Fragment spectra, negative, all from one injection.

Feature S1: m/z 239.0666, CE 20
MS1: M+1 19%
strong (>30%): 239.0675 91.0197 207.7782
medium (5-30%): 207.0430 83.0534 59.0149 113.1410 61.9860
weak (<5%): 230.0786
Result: Ion formula probably C10H11N2O5-. A better scan would help confirm this. Confidence 0.70. tR 838 s.
Peak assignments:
239.0675 precursor
207.0430 C9H7N2O4- (loss of CH4O)
59.0149 C2H3O2- (loss of C8H8N2O3)

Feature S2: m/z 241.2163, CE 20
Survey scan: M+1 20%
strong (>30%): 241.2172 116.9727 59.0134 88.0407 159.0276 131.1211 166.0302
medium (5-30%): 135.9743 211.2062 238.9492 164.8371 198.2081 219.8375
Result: Ion formula probably C15H29O2-. A better scan would help confirm this. Much of the strong signal is not assigned to this ion. tR 840 s.

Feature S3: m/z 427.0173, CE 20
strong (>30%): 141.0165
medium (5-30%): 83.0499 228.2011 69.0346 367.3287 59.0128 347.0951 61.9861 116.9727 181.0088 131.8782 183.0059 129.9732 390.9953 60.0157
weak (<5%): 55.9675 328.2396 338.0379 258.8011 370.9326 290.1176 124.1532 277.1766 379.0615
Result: Reads as salt cluster ion (C10H16O11Na5-). A better scan would help confirm this. Confidence 0.86. tR 840 s.

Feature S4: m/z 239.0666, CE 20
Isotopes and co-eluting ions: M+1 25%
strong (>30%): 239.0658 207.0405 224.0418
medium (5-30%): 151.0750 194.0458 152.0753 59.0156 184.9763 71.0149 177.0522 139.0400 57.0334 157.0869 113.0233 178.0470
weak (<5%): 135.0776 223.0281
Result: Likely formula C10H12N2O5 ([M-H]-, ion C10H11N2O5-). Confidence 0.71. tR 843 s.
Peak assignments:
239.0658 precursor
207.0405 C9H7N2O4- (loss of CH4O)
194.0458 C9H8NO4- (loss of CH3NO)
151.0750 C9H11O2- (loss of CN2O3)
139.0400 C7H7O3- (loss of C3H4N2O2)
113.0233 C5H5O3- (loss of C5H6N2O2)
71.0149 C3H3O2- (loss of C7H8N2O3)
59.0156 C2H3O2- (loss of C8H8N2O3)
57.0334 C3H5O- (loss of C7H6N2O4)
Structure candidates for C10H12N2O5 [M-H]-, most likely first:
0.44 Dinoterb, CC(C)(C)c1cc([N+](=O)[O-])cc([N+](=O)[O-])c1O
0.14 Dinoseb, CCC(C)c1cc([N+](=O)[O-])cc([N+](=O)[O-])c1O
0.04 4-tert-butyl-2,6-dinitrophenol, CC(C)(C)c1cc([N+](=O)[O-])c(O)c([N+](=O)[O-])c1
0.38 none of these

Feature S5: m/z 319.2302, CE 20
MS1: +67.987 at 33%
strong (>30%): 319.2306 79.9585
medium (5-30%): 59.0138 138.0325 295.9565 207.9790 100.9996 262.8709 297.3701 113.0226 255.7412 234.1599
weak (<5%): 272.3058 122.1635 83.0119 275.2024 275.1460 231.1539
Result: Ranked ion formulas (unconfirmed): C17H35O3S-, score 0.32. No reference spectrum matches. tR 847 s.

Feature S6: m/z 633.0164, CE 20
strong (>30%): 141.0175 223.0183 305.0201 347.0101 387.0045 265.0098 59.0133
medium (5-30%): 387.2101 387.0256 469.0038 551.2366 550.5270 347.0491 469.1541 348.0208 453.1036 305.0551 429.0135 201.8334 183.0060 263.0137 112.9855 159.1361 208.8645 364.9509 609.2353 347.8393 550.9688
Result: Ranked ion formulas (unconfirmed): C22H18O20P-, score 0.12. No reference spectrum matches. tR 847 s.

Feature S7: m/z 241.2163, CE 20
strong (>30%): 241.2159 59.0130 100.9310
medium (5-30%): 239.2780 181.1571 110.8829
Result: Likely formula C15H30O2 ([M-H]-, ion C15H29O2-). Confidence 0.71. tR 848 s.
Peak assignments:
241.2159 precursor
59.0130 C2H3O2- (loss of C13H26)

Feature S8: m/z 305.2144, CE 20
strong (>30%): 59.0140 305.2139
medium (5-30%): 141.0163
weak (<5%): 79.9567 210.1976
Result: Ranked ion formulas (unconfirmed): C19H29O3-, score 0.44; C16H33O3S-, score 0.10. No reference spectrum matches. The spectrum may be mixed. tR 848 s.

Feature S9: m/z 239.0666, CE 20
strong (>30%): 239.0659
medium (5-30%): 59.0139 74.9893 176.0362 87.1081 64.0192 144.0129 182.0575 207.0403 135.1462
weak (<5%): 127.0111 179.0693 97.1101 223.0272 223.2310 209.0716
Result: Ion formula probably C10H11N2O5-. tR 850 s.

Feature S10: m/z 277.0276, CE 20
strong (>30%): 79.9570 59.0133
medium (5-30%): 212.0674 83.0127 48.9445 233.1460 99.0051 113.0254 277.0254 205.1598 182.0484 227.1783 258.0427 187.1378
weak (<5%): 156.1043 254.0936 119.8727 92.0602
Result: Ranked ion formulas (unconfirmed): C12H9N2O4S-, score 0.14; C10H14O5PS-, score 0.11. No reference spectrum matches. The spectrum may be mixed. tR 851 s.

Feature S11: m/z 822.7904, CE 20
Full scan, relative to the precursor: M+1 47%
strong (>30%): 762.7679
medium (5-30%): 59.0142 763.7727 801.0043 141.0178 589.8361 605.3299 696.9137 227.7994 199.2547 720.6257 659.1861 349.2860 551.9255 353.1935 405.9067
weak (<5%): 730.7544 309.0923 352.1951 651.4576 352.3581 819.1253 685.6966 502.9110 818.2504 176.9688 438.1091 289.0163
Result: Ion formula probably C52H104NO5-. Confidence 0.74. tR 853 s.
Peak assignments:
762.7679 C50H100NO3- (loss of C2H4O2)
352.3581 C23H46NO-
349.2860 C26H37-
141.0178 C6H5O4-
59.0142 C2H3O2-

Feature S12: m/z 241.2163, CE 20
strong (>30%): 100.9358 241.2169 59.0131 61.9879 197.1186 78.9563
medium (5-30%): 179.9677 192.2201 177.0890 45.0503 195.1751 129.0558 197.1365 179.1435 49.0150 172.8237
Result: Ion formula probably C15H29O2-. A better scan would help confirm this. Much of the strong signal is not assigned to this ion. tR 853 s.

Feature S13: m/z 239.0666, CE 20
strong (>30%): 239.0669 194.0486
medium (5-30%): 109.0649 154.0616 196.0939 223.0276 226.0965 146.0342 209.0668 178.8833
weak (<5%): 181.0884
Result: Ion formula probably C10H11N2O5-. tR 854 s.

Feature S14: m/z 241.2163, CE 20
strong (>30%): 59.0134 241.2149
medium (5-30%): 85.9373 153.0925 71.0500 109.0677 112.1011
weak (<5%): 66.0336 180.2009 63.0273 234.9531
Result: Ranked ion formulas (unconfirmed): C15H29O2-, score 0.24. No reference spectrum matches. tR 860 s.

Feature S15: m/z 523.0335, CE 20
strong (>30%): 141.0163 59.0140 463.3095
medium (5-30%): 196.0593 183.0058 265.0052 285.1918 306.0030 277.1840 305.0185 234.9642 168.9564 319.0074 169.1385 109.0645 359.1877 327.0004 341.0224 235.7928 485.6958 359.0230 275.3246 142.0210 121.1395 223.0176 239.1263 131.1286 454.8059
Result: No confident formula. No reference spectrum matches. The spectrum may be mixed. tR 861 s.

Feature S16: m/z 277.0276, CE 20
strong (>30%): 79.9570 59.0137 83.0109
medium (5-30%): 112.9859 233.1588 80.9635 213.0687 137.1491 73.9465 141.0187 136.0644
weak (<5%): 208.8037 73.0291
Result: No confident formula. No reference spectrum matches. The spectrum may be mixed. tR 867 s.

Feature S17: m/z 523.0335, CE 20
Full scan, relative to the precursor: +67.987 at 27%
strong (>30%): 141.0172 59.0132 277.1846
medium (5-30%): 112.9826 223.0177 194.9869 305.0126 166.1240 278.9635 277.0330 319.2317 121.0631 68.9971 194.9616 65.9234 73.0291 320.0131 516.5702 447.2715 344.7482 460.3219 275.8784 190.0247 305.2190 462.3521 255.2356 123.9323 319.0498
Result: No confident formula. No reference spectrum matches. tR 868 s.

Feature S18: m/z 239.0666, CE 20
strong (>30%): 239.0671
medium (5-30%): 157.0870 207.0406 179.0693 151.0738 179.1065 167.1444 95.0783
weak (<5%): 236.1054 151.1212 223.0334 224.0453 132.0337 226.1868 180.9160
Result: Ion formula probably C10H11N2O5-. tR 875 s.

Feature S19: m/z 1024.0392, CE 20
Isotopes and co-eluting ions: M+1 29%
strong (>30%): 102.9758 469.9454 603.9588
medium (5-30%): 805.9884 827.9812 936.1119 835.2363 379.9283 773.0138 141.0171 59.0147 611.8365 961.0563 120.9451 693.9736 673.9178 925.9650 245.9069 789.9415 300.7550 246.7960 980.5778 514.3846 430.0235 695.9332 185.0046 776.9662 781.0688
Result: No confident formula. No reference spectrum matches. tR 878 s.

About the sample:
Organism listed for the study: Mesocricetus auratus
Acquired on: Agilent 6545 QTOF
Sample metadata: material: Brain; chromatography: Reversed phase; Agilent InfinityLab Poroshell 120 EC-C18 (100 x 3mm,2.7um)
Project: Advanced Lipidomics Using UHPLC-ESI-QTOF-MS/MS Reveals Novel Lipids in Hibernating Syrian Hamsters
